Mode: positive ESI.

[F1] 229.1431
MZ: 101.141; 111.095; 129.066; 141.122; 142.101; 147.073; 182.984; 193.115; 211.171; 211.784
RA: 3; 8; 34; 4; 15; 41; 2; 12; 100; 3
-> Ion formula probably C12H21O4+. A better scan would help confirm this. Much of the strong signal is not assigned to this ion. RT 4.4 min.

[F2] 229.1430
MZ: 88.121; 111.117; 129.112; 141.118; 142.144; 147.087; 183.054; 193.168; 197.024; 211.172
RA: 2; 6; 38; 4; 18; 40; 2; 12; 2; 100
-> Ion formula probably C12H21O4+. A better scan would help confirm this. Much of the strong signal is not assigned to this ion. RT 4.4 min.

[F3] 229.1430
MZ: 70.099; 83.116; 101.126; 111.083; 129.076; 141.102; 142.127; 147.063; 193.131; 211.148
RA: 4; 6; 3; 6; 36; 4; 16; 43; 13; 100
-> Composition C12H21O4+; not identified further. A better scan would help confirm this. Much of the strong signal is not assigned to this ion. RT 4.4 min.

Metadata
Organism: Homo sapiens
MS platform: LTQ Orbitrap Velos (Thermo Scientific)
Material: maternal plasma
Title: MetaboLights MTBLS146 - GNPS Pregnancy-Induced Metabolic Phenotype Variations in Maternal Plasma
